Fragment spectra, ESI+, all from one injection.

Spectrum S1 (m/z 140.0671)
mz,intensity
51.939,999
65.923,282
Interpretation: Composition C5H11NNaO2+; not identified further. Another ion of the same compound would help confirm this. Some main peaks are unassigned, so the spectrum may be mixed. Retention time: 0.3 min.

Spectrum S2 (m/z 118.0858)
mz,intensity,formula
58.064,999,C3H8N+ (C2H4O2 lost)
92.901,99,
Interpretation: Composition C5H12NO2+; not identified further. Estimated probability 0.99. Retention time: 0.4 min.

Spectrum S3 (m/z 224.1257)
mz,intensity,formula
51.023,859,C4H3+
53.036,64,
55.932,89,
65.039,492,C5H5+
66.041,161,
67.042,93,
77.039,999,C6H5+
78.042,71,
91.054,629,C7H7+
92.055,188,
Interpretation: Best ion formula, uncertain: C12H18NO3+. A better scan would help confirm this. Estimated probability 0.82. Retention time: 0.5 min.

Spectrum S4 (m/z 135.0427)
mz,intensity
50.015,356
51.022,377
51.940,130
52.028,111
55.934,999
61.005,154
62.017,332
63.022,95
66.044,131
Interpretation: Best ion formula, uncertain: C8H7O2+. Some main peaks are unassigned, so the spectrum may be mixed. Retention time: 0.8 min.

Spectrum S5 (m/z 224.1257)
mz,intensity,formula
51.023,748,C4H3+
52.028,154,
53.036,99,
56.962,202,
64.025,112,
65.040,299,C5H5+
77.039,999,C6H5+
78.044,80,
90.037,119,
91.054,516,C7H7+
Interpretation: Best ion formula, uncertain: C12H18NO3+. A better scan would help confirm this. Estimated probability 0.90. Retention time: 0.8 min.

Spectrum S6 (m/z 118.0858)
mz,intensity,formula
51.022,150,C4H3+ (CH9NO2 lost)
58.066,999,C3H8N+ (C2H4O2 lost)
Interpretation: Composition C5H12NO2+; not identified further. Estimated probability 0.99. Retention time: 0.9 min.

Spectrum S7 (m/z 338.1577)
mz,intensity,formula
77.038,318,C6H5+
79.053,376,C6H7+
91.054,999,C7H7+
93.055,293,C3H9O3+
106.061,254,
107.048,284,C7H7O+
117.069,473,C9H9+
129.071,312,C10H9+
136.073,236,
144.079,216,C10H10N+
Interpretation: Best ion formula, uncertain: C17H24NO6+. A better scan would help confirm this. Estimated probability 0.78. Retention time: 1.0 min.

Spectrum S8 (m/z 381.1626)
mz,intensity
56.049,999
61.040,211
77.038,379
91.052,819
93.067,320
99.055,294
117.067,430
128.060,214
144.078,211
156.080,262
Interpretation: Fragments with one fitting formula: 99.055 C4H7N2O+, 56.049 C3H6N+. Formula candidates: C18H25N2O7+ (93% of fragment height). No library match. Retention time: 1.0 min.

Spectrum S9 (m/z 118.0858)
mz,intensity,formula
52.018,218,C3H2N+ (C2H10O2 lost)
56.050,999,C3H6N+ (C2H6O2 lost)
58.065,211,C3H8N+ (C2H4O2 lost)
58.262,174,
Interpretation: Composition C5H12NO2+; not identified further. Estimated probability 1.00. Retention time: 1.0 min.

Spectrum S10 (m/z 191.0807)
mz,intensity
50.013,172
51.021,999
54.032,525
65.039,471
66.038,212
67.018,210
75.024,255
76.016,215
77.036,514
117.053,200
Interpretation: Composition C10H11N2O2+; not identified further. Another ion of the same compound would help confirm this. Some main peaks are unassigned, so the spectrum may be mixed. Retention time: 1.1 min.

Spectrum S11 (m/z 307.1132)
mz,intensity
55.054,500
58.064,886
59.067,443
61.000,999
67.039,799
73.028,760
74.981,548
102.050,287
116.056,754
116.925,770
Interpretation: Fragments with one fitting formula: 73.028 C3H5O2+, 58.064 C3H8N+, 55.054 C4H7+. No formula scored well. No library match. Retention time: 1.1 min.

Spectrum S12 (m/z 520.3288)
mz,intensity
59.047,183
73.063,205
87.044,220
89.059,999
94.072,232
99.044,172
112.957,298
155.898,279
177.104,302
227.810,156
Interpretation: Best ion formula, uncertain: C22H50NO12+. A better scan would help confirm this. Some main peaks are unassigned, so the spectrum may be mixed. Retention time: 1.1 min.

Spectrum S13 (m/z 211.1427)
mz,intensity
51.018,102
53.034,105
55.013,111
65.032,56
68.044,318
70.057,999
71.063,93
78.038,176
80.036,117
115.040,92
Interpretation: Best ion formula, uncertain: C11H19N2O2+. A better scan would help confirm this. Some main peaks are unassigned, so the spectrum may be mixed. Retention time: 1.2 min.

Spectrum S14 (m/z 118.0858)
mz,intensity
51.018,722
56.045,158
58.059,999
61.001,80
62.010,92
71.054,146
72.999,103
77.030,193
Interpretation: Best ion formula, uncertain: C5H12NO2+. Some main peaks are unassigned, so the spectrum may be mixed. Retention time: 1.2 min.

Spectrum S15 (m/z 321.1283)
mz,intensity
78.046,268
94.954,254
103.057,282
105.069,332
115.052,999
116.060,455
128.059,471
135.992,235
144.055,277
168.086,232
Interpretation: No formula scored well. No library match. Retention time: 1.2 min.

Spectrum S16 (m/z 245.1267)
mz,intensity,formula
55.056,72,C4H7+
65.037,83,
70.065,999,C4H8N+
71.076,62,
77.039,154,C6H5+
78.046,75,
91.051,144,C2H7N2O2+
103.055,52,C8H7+
115.053,85,C9H7+
Interpretation: [M+H]+ of C14H16N2O2; a weak lead is cyclo(L-Phe-D-Pro), O=C1NC(Cc2ccccc2)C(=O)N2CCCC12 or something close to it. Estimated probability 0.68. Retention time: 1.3 min.
Ranked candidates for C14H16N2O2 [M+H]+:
- cyclo(L-Phe-D-Pro), O=C1NC(Cc2ccccc2)C(=O)N2CCCC12, p=68%
- not listed, p=32%

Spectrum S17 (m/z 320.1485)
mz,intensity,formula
57.032,235,C3H5O+
65.039,346,C5H5+
67.054,223,C5H7+
77.039,429,C6H5+
79.054,421,C6H7+
91.053,999,C7H7+
106.064,253,C7H8N+
116.060,337,
117.064,247,
130.062,291,
Interpretation: Best ion formula, uncertain: C17H22NO5+. Estimated probability 0.60. Retention time: 1.3 min.

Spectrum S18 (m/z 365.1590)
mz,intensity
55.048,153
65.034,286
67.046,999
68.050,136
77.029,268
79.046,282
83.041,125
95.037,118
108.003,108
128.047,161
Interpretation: Best ion formula, uncertain: C19H25O7+. A better scan would help confirm this. Some main peaks are unassigned, so the spectrum may be mixed. Retention time: 1.3 min.

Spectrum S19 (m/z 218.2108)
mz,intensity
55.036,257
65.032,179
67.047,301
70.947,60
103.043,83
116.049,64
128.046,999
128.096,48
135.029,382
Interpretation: Best ion formula, uncertain: C12H28NO2+. Some main peaks are unassigned, so the spectrum may be mixed. Retention time: 1.3 min.

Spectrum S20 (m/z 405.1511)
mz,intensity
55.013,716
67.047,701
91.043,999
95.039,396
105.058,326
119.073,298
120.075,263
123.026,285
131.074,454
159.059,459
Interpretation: No formula scored well. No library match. Retention time: 1.4 min.

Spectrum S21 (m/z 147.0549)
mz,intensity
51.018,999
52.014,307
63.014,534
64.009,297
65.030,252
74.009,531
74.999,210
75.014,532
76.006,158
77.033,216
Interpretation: Composition C8H7N2O+; not identified further. A better scan would help confirm this. Some main peaks are unassigned, so the spectrum may be mixed. Retention time: 1.4 min.

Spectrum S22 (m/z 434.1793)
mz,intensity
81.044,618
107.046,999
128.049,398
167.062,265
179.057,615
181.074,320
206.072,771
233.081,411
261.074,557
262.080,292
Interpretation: No formula scored well. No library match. Retention time: 1.5 min.

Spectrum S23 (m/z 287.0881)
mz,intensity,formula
55.054,505,C4H7+
58.065,643,
77.038,999,
105.068,326,
117.055,236,C5H9O3+
125.037,239,
129.065,206,
169.058,245,
183.033,365,
199.029,366,
Interpretation: Ion C14H16NaO5+, likely [M+Na]+ of C14H16O5; structure open. Another ion of the same compound would help confirm this. Estimated probability 0.79. Retention time: 1.5 min.

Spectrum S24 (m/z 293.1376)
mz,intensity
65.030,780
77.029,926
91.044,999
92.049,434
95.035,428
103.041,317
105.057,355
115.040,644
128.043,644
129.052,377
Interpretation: Best ion formula, uncertain: C16H21O5+. A better scan would help confirm this. Some main peaks are unassigned, so the spectrum may be mixed. Retention time: 1.5 min.

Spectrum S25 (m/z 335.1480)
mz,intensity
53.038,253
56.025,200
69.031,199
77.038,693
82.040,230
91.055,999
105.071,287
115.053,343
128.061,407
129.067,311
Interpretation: Fragments with one fitting formula: 91.055 C7H7+. Often a marker: 91.055 (benzyl or tropylium); isomers are possible. No formula scored well. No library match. Retention time: 1.6 min.

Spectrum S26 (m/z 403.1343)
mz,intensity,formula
67.052,676,
79.053,654,
91.053,999,
97.025,548,C3H6NaO2+
105.070,618,C8H9+
127.049,525,
128.062,642,
133.063,933,
147.043,766,C9H7O2+
159.078,869,C9H12NaO+
Interpretation: Best ion formula, uncertain: C19H24NaO8+. A better scan would help confirm this. Estimated probability 0.81. Retention time: 1.6 min.

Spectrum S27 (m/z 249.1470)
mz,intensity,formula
51.023,357,C4H3+
55.054,281,C4H7+
65.038,195,C5H5+
77.039,999,C6H5+
78.043,193,
93.068,176,
102.043,168,
105.069,169,C8H9+
115.056,184,
196.961,245,
Interpretation: Best ion formula, uncertain: C15H21O3+. Estimated probability 0.86. Retention time: 1.6 min.
Ranked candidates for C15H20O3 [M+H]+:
- dodec-11-en-2,4-diynyl 2-methoxyacetate, C=CCCCCCC#CC#CCOC(=O)COC, p=4%
- methyl 2-dodec-11-en-2,4-diynoxyacetate, C=CCCCCCC#CC#CCOCC(=O)OC, p=3%
- 2-[[4-[2-(cyclopropylmethoxy)ethyl]phenoxy]methyl]oxirane, c1cc(OCC2CO2)ccc1CCOCC1CC1, p=3%
- not listed, p=90%

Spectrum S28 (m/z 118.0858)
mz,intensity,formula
50.015,592,
52.029,147,
56.049,190,C3H6N+ (C2H6O2 lost)
58.065,999,C3H8N+ (C2H4O2 lost)
59.067,289,
61.007,177,
62.927,241,
63.025,160,
74.015,155,
77.036,132,
Interpretation: Best ion formula, uncertain: C5H12NO2+. Estimated probability 0.68. Retention time: 1.7 min.

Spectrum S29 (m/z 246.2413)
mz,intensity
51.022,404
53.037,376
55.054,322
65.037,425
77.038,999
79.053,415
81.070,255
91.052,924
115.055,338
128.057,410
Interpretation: Best ion formula, uncertain: C14H32NO2+. A better scan would help confirm this. Retention time: 1.7 min.

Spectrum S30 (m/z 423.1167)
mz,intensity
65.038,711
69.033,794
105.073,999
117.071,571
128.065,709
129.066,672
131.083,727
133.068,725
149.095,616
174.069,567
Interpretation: No formula scored well. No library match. Retention time: 1.7 min.

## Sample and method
Source: Antarctic bacteria
Instrument: Agilent QTOF
Study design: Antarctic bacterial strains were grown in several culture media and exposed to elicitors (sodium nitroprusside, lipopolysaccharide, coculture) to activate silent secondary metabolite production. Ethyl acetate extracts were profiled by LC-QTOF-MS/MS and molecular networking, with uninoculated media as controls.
Sample: treatment: lipopolysaccharide (LPS); medium: ES
Title: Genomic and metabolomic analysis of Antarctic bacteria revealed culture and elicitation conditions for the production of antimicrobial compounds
Keywords: Metabolome, Antarctic, Bacteria
Repository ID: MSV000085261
